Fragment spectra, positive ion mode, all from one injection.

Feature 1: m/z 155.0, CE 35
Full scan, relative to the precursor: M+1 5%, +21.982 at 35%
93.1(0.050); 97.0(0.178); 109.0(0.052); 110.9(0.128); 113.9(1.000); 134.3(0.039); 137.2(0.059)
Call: Likely inorganic or metal-containing ion. A better scan would help confirm this. Estimated probability 0.78. RT 0.6 min.

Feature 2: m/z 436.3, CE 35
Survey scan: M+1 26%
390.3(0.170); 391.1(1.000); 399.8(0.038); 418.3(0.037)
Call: Tentative composition C26H46NO4+. The call may need more than this one scan. RT 0.9 min.

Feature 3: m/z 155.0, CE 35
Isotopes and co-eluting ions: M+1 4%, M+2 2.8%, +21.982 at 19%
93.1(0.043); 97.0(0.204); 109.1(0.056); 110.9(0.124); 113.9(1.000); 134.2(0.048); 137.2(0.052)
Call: Likely inorganic or metal-containing ion. A better scan would help confirm this. Estimated probability 0.78. RT 1.1 min.

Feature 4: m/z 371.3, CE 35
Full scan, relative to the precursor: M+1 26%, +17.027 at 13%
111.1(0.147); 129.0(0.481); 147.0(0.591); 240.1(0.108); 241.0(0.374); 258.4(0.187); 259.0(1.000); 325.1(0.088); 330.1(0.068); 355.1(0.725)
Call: Tentative composition C22H43O4+. The call may need more than this one scan. RT 1.9 min.

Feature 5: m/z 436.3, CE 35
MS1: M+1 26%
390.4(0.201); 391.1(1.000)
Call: Tentative composition C26H46NO4+. The call may need more than this one scan. RT 2.3 min.

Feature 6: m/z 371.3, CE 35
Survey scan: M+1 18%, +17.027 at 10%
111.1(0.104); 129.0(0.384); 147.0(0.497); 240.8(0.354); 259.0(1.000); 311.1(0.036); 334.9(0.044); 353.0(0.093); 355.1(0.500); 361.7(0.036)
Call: Tentative composition C22H43O4+. The call may need more than this one scan. RT 2.7 min.

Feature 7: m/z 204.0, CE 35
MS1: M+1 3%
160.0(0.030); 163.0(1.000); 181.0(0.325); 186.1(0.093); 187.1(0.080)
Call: Likely inorganic or metal-containing ion. A better scan would help confirm this. Estimated probability 0.78. RT 3.1 min.

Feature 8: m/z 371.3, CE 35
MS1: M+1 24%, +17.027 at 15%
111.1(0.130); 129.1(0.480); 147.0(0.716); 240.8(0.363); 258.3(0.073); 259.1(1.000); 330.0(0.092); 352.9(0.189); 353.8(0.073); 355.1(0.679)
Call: Tentative composition C22H43O4+. The call may need more than this one scan. RT 3.1 min.

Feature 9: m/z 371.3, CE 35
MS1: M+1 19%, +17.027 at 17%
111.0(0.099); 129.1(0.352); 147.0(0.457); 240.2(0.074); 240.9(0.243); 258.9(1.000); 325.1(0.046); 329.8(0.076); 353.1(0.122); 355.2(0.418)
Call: Tentative composition C22H43O4+. The call may need more than this one scan. RT 4.2 min.

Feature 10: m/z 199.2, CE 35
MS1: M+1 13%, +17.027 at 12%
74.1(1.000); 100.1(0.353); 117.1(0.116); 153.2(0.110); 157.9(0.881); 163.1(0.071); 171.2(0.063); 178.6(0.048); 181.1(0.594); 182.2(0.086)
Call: Tentative composition C11H23N2O+. The call may need more than this one scan. RT 4.2 min.

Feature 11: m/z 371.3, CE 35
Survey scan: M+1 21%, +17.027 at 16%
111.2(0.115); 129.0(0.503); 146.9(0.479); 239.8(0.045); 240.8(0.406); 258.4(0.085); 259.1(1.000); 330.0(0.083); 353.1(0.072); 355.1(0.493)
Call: Tentative composition C22H43O4+. The call may need more than this one scan. RT 4.5 min.

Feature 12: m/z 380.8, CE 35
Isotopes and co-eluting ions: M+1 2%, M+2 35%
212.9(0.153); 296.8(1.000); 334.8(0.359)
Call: Likely inorganic or metal-containing ion. A better scan would help confirm this. Estimated probability 0.78. RT 5.5 min.

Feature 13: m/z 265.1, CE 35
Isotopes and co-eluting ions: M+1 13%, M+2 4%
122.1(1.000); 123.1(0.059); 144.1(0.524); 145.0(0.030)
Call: [M]+ of C12H17N4OS; best candidate, uncertain: Thiamine, Cc1ncc(C[n+]2csc(CCO)c2C)c(N)n1. A better scan would help confirm this. Estimated probability 0.60. RT 5.9 min.
Structure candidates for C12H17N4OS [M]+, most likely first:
- Thiamine, Cc1ncc(C[n+]2csc(CCO)c2C)c(N)n1 (60%)
- Cc1nc(N)cc(C[n+]2csc(CCO)c2C)n1 (3%)
- other (37%)

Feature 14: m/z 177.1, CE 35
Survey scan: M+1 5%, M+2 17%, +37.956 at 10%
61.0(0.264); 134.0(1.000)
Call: Tentative composition C4H9N4O4+. The call may need more than this one scan. RT 6.2 min.

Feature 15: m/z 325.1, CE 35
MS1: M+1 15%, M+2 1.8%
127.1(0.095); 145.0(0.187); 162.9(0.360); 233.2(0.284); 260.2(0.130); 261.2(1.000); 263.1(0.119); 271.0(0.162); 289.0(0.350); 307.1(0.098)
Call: Tentative composition C12H21O10+. The call may need more than this one scan. RT 6.8 min.

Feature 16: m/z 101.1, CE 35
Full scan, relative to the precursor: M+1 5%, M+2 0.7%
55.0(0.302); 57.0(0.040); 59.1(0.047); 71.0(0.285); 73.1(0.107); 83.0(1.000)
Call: Tentative composition C5H9O2+. This ion alone may not settle the call. RT 6.9 min.

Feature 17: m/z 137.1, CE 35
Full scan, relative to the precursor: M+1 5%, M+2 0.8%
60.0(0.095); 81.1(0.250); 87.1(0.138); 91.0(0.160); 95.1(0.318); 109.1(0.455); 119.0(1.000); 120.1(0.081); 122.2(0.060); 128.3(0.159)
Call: Tentative composition C5H13O4+. The call may need more than this one scan. RT 6.9 min.

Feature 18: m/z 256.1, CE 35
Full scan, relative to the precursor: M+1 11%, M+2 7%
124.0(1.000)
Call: Ion formula C11H14NO6+; adduct and structure open. A better scan would help confirm this. Estimated probability 0.91. RT 7.0 min.

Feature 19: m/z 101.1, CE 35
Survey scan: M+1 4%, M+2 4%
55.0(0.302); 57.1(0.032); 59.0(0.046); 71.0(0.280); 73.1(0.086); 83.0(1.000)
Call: Tentative composition C5H9O2+. This ion alone may not settle the call. RT 7.8 min.

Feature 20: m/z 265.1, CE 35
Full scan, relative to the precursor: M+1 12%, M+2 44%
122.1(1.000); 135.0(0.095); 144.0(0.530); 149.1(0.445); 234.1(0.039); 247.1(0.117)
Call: [M]+ of C12H17N4OS; best candidate, uncertain: Thiamine, Cc1ncc(C[n+]2csc(CCO)c2C)c(N)n1. The call may need more than this one scan. Estimated probability 0.52. RT 8.6 min.
Structure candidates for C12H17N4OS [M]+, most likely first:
- Thiamine, Cc1ncc(C[n+]2csc(CCO)c2C)c(N)n1 (52%)
- other (48%)

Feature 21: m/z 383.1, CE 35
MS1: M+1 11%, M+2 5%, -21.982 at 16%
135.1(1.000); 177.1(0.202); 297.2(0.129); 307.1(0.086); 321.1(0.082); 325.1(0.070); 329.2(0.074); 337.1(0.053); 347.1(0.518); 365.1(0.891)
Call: Tentative composition C18H23O9+. The call may need more than this one scan. RT 9.1 min.

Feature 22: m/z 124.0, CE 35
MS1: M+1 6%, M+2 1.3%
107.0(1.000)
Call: Tentative composition C6H6NO2+. The call may need more than this one scan. RT 9.2 min.

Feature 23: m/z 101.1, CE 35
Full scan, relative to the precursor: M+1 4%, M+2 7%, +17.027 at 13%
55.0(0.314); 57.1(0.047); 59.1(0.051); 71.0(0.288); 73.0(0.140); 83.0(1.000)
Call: Tentative composition C5H9O2+. A better scan would help confirm this. RT 9.6 min.

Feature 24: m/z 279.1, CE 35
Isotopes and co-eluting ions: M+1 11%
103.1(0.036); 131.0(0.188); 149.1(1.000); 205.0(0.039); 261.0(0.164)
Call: Tentative composition C13H15N2O5+. The call may need more than this one scan. Estimated probability 0.82. RT 9.7 min.

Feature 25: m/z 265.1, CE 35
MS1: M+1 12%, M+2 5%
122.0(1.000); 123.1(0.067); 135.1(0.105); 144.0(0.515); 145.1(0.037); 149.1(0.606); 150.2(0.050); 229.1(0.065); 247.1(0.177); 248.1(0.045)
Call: Tentative composition C12H17N4OS+. The call may need more than this one scan. RT 10.2 min.

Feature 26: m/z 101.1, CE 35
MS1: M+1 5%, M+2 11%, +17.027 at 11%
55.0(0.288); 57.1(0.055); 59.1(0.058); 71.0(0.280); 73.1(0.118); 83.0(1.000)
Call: Tentative composition C5H9O2+. The call may need more than this one scan. RT 10.2 min.

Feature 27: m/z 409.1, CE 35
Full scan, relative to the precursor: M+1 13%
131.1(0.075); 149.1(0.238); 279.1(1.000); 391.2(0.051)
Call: Tentative composition C20H25O9+. The call may need more than this one scan. RT 10.3 min.

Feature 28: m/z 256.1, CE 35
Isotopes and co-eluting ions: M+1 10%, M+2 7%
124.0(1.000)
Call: [M+H]+ of C11H13NO6; best candidate, uncertain: ribosylnicotinic acid, O=C([O-])c1ccc[n+](C2OC(CO)C(O)C2O)c1. A better scan would help confirm this. Estimated probability 0.65. RT 10.3 min.
Structure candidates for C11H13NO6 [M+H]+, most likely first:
- ribosylnicotinic acid, O=C([O-])c1ccc[n+](C2OC(CO)C(O)C2O)c1 (65%)
- O=C([O-])c1ccc[n+](C2OCC(O)C(O)C2O)c1 (3%)
- other (32%)

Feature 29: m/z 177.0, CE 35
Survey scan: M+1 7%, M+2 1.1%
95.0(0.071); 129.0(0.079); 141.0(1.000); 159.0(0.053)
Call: Tentative composition C6H9O6+. A better scan would help confirm this. RT 10.4 min.

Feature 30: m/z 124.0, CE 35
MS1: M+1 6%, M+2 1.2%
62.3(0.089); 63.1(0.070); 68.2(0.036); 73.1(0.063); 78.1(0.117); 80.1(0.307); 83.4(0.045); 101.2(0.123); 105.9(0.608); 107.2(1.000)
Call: Ion formula C6H6NO2+; adduct and structure open. A better scan would help confirm this. RT 10.4 min.

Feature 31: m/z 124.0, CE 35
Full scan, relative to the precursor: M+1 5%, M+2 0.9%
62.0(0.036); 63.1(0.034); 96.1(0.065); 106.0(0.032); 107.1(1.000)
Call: Ion formula C6H6NO2+; adduct and structure open. A better scan would help confirm this. RT 10.5 min.

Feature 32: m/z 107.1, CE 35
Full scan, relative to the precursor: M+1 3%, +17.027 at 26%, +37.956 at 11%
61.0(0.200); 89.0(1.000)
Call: Ion formula C4H11O3+; adduct and structure open. A better scan would help confirm this. RT 10.6 min.

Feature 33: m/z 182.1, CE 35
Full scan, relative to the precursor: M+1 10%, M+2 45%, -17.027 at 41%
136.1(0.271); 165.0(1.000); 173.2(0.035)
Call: Ion formula C9H12NO3+; adduct and structure open. A better scan would help confirm this. RT 10.6 min.

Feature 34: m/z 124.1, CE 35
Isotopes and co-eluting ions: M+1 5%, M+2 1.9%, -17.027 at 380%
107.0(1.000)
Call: Tentative composition C4H14NO3+. This ion alone may not settle the call. RT 10.6 min.

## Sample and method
Listed for the study as a whole: Physcomitrium patens, blank sample
MS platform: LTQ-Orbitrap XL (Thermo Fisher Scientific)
Sample metadata: strain: Gransden; tissue: gametophore; treatment: 15N treatment
Title: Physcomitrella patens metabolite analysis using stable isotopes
